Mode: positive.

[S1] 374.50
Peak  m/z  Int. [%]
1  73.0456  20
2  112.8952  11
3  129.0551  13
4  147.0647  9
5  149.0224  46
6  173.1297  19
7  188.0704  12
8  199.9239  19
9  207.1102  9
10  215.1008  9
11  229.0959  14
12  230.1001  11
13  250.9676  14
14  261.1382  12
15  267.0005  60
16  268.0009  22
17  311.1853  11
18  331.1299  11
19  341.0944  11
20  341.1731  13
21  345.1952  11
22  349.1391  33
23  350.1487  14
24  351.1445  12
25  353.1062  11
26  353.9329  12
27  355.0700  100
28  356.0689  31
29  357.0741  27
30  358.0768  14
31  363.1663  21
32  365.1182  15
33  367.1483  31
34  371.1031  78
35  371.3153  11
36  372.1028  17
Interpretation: Likely siloxane background ion. It comes off at 6.1 min.

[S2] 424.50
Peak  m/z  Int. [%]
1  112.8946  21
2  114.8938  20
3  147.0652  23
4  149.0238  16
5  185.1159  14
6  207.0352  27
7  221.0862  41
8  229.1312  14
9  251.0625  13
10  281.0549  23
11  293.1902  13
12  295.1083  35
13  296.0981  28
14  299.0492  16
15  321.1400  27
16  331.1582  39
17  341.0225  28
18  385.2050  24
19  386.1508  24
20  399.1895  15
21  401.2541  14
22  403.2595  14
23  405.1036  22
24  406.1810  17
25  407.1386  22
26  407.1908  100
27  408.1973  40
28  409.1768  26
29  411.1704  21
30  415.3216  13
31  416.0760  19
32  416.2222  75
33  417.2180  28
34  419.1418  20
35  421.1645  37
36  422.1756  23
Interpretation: Likely siloxane background ion. This scan alone may not settle the call. It comes off at 6.1 min.

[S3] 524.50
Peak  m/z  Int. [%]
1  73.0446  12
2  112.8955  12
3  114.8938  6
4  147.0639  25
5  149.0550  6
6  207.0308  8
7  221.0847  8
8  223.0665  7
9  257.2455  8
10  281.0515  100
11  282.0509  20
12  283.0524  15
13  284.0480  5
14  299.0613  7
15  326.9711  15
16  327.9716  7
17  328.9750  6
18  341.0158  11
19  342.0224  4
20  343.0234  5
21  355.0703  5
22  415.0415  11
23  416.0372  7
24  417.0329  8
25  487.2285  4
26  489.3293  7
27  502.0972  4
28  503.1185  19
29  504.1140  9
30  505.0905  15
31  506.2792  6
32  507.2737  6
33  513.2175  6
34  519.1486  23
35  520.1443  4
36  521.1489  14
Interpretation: Likely siloxane background ion. This scan alone may not settle the call. It comes off at 6.1 min.

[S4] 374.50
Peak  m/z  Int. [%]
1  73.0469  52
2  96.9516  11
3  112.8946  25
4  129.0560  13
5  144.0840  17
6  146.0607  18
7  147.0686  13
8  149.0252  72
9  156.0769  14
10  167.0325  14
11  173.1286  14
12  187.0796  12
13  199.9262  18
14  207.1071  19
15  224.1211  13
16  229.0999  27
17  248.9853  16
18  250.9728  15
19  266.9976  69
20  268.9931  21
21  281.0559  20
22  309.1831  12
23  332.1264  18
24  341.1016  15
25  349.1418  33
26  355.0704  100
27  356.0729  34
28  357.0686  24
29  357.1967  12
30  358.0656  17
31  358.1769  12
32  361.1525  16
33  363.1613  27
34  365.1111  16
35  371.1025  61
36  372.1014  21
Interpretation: Likely siloxane background ion. This scan alone may not settle the call. It comes off at 6.1 min.

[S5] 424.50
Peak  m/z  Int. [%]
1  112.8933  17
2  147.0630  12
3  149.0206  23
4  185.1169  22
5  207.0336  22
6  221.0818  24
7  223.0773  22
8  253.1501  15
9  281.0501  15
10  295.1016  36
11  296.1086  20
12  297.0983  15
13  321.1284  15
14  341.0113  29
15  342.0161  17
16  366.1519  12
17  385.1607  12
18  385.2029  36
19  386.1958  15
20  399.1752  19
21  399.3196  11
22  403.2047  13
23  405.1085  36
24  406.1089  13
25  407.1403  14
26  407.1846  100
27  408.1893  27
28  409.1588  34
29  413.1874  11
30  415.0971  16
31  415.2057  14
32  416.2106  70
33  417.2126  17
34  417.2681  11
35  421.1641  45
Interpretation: Likely siloxane background ion. This scan alone may not settle the call. It comes off at 6.1 min.

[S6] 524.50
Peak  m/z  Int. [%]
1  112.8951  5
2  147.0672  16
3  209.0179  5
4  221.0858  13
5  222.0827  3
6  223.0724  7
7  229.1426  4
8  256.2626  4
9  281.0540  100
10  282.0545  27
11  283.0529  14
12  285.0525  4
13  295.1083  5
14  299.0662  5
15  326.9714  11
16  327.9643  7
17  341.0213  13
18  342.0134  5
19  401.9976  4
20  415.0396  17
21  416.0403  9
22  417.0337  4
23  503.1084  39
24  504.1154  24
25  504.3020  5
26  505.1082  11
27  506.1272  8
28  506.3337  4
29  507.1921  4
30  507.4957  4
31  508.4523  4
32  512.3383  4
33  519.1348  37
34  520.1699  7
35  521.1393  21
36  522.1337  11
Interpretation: Likely siloxane background ion. It comes off at 6.1 min.

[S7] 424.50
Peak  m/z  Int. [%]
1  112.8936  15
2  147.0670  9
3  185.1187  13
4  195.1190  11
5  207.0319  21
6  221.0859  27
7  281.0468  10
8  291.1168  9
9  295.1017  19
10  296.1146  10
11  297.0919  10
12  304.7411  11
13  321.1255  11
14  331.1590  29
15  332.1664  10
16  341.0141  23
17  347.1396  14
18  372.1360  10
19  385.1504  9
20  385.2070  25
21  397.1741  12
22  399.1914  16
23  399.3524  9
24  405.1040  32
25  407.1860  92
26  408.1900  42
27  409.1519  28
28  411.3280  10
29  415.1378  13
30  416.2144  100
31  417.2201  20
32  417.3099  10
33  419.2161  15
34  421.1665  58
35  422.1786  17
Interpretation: Likely siloxane background ion. This scan alone may not settle the call. It comes off at 6.1 min.

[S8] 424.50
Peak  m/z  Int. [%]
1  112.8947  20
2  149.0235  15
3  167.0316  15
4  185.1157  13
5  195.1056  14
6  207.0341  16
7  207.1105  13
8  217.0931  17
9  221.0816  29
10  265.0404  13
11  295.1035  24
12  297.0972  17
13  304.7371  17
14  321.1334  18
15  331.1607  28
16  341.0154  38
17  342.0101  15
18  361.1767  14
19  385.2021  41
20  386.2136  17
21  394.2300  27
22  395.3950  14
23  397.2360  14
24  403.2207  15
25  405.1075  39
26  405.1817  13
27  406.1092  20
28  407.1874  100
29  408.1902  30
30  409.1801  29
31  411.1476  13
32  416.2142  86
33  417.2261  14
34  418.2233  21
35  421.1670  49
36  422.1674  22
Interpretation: Likely siloxane background ion. This scan alone may not settle the call. It comes off at 6.2 min.

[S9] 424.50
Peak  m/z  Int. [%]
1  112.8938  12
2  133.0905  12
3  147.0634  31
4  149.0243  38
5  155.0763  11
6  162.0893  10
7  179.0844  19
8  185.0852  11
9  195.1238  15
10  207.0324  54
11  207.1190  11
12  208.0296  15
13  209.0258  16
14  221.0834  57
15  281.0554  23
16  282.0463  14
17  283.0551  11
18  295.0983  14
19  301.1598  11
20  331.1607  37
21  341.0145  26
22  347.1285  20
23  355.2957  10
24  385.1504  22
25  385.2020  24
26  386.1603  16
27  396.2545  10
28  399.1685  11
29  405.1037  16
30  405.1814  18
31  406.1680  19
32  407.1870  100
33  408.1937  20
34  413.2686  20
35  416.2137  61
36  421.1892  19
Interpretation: Likely siloxane background ion. This scan alone may not settle the call. It comes off at 6.2 min.

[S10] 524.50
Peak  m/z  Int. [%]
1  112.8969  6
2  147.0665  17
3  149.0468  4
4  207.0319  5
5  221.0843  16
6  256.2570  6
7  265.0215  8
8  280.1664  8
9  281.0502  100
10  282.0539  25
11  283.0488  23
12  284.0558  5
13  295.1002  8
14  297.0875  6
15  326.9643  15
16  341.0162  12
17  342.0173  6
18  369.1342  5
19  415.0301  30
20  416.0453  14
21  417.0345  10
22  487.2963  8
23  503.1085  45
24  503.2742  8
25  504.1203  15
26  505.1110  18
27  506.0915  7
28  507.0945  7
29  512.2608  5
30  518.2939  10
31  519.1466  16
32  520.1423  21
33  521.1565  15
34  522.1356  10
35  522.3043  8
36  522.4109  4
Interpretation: Likely siloxane background ion. It comes off at 6.2 min.

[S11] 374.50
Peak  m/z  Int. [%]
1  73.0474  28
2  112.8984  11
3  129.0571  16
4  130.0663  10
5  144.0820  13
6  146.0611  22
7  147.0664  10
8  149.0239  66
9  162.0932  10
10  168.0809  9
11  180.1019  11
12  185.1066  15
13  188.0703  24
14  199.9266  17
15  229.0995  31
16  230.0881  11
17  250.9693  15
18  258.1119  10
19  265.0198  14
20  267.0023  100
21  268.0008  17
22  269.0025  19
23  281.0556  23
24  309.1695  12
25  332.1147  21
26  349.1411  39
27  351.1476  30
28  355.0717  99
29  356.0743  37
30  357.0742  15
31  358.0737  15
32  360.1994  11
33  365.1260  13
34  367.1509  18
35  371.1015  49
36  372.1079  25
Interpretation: Likely siloxane background ion. This scan alone may not settle the call. It comes off at 6.2 min.

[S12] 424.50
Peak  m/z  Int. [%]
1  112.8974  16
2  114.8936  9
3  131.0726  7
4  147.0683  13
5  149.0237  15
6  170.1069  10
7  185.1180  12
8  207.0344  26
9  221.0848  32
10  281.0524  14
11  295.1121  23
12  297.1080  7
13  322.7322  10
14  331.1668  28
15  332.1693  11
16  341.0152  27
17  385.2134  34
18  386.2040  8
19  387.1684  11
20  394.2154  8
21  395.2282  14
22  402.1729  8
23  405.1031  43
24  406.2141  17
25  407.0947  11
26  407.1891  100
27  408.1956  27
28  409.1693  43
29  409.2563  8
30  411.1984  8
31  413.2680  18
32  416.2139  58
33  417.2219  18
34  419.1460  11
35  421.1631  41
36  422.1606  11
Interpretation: Likely siloxane background ion. This scan alone may not settle the call. It comes off at 6.2 min.

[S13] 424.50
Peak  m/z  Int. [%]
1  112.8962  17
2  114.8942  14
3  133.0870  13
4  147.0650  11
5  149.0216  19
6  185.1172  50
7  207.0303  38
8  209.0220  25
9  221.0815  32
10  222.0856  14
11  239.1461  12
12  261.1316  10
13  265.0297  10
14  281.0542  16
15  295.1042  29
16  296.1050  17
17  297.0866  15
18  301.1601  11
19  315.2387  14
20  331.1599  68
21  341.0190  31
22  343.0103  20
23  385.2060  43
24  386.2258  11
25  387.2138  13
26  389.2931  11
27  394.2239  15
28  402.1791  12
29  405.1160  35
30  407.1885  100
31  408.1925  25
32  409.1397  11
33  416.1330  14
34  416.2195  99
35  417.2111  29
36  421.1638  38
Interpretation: Likely siloxane background ion. This scan alone may not settle the call. It comes off at 6.2 min.

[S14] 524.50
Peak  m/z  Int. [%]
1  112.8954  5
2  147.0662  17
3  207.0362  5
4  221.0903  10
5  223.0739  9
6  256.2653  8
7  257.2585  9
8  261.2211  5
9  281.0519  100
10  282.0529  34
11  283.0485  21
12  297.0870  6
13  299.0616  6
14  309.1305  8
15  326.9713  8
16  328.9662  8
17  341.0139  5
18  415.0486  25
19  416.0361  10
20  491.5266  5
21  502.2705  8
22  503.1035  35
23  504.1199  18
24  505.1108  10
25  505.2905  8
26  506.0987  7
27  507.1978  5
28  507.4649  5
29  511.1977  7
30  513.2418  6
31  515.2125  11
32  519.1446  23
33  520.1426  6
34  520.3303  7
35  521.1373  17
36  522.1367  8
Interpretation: Likely siloxane background ion. This scan alone may not settle the call. It comes off at 6.2 min.

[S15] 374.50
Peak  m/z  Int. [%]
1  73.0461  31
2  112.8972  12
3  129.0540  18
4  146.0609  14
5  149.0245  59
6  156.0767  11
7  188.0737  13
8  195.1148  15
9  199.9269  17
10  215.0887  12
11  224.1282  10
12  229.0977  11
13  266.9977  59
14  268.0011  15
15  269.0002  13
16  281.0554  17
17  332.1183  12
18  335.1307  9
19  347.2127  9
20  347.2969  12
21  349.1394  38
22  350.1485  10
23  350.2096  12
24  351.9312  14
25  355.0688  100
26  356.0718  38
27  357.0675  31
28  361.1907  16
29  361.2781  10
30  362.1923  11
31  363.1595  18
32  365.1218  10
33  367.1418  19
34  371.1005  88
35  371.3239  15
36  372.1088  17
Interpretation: Likely siloxane background ion. This scan alone may not settle the call. It comes off at 6.2 min.

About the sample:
Source: Homo sapiens
Mass spectrometer: TripleTOF 5600+
Study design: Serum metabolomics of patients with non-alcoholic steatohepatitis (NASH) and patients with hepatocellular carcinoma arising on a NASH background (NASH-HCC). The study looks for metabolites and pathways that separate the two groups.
Clinical group: NASH with hepatocellular carcinoma
Material: serum
Method: SWATH positive mode
Dataset: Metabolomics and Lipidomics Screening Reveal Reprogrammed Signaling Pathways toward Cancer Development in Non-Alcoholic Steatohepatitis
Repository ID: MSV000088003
